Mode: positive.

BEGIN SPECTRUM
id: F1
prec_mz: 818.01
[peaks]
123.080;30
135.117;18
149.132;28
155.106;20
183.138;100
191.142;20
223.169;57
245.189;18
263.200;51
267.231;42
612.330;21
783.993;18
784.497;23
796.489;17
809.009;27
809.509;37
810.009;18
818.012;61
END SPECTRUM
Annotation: Low-mass fragments fit 135.117 C10H15+. No confident formula. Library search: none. Retention time: 13.8 min.

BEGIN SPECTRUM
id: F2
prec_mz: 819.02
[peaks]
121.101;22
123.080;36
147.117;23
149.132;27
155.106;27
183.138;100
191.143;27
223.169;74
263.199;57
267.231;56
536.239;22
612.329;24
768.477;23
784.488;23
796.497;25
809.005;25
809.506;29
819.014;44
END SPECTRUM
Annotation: Low-mass fragments fit 121.101 C9H13+. No confident formula. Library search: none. Retention time: 13.8 min.

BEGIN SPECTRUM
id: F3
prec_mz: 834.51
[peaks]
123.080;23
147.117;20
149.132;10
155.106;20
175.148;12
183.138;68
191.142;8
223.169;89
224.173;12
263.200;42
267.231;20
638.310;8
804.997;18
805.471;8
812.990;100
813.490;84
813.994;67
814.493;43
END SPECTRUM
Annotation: Low-mass fragments fit 149.132 C11H17+. No confident formula. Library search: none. Retention time: 13.8 min.

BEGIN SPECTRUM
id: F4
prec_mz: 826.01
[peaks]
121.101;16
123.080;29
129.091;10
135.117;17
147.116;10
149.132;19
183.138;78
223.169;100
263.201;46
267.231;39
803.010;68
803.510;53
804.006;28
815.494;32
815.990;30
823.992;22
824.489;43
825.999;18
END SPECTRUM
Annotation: Low-mass fragments fit 121.101 C9H13+. No confident formula. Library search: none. Retention time: 13.9 min.

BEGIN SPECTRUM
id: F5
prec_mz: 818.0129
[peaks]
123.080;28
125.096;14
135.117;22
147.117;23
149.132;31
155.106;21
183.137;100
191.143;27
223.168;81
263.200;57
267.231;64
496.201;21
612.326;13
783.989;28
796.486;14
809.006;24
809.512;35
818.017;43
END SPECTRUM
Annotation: Low-mass fragments fit 147.117 C11H15+. No confident formula. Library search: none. Retention time: 13.9 min.

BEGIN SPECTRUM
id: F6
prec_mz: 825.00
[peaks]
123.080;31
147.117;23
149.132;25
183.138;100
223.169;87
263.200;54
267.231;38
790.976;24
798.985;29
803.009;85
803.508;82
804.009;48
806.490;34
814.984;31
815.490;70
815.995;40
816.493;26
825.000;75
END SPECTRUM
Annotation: No confident formula. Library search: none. Retention time: 13.9 min.

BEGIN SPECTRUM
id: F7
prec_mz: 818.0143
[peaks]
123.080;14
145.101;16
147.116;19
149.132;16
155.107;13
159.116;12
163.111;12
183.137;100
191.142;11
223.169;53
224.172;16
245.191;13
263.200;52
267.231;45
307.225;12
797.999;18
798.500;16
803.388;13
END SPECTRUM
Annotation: Low-mass fragments fit 145.101 C11H13+. No confident formula. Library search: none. Retention time: 13.9 min.

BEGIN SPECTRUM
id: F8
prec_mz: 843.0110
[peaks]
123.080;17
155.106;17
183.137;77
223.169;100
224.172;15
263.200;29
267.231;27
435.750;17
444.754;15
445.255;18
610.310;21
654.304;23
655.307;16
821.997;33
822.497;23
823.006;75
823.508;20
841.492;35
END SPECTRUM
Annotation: No confident formula. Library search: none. Retention time: 13.9 min.

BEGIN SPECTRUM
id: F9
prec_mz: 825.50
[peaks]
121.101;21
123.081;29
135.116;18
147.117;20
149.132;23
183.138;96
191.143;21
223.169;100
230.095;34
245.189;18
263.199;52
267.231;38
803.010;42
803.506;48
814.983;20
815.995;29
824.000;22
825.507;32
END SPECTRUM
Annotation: Low-mass fragments fit 121.101 C9H13+. No confident formula. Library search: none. Retention time: 13.9 min.

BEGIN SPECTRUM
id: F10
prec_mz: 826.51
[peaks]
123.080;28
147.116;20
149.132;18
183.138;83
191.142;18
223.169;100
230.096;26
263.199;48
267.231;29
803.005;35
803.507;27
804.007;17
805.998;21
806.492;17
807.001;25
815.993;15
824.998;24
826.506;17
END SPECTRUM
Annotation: No confident formula. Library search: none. Retention time: 13.9 min.

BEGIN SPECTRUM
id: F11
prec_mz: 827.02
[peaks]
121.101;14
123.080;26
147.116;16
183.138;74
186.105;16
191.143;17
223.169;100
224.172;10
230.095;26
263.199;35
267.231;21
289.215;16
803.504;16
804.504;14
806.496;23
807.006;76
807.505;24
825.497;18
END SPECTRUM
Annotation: Low-mass fragments fit 121.101 C9H13+. No confident formula. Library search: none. Retention time: 13.9 min.

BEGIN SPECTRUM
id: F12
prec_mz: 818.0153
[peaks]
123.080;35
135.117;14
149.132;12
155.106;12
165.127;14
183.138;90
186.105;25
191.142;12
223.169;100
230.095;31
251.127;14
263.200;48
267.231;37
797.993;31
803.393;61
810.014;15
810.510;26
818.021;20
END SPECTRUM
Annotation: Low-mass fragments fit 149.132 C11H17+. No confident formula. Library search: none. Retention time: 14.0 min.

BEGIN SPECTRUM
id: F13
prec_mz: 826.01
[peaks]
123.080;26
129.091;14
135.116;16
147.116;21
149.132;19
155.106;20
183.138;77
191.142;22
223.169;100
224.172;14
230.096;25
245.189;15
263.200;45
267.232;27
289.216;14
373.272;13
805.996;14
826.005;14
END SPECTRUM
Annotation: No confident formula. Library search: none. Retention time: 14.0 min.

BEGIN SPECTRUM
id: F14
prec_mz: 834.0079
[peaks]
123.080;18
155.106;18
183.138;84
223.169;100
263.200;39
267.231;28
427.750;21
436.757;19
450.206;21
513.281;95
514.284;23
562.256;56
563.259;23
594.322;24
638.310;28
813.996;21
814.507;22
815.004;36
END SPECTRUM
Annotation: No confident formula. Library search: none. Retention time: 14.0 min.

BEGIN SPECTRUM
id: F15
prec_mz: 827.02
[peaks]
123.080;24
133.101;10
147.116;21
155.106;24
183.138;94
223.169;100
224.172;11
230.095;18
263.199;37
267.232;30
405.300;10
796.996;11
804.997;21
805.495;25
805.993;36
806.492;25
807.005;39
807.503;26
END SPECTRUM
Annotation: No confident formula. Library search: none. Retention time: 14.0 min.

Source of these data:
Species: Theonella swinhoei
Mass spectrometer: Q Exactive
Preparation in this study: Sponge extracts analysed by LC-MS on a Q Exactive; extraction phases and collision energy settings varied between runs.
Project: Theonella swinhoei (white chemotype)
Repository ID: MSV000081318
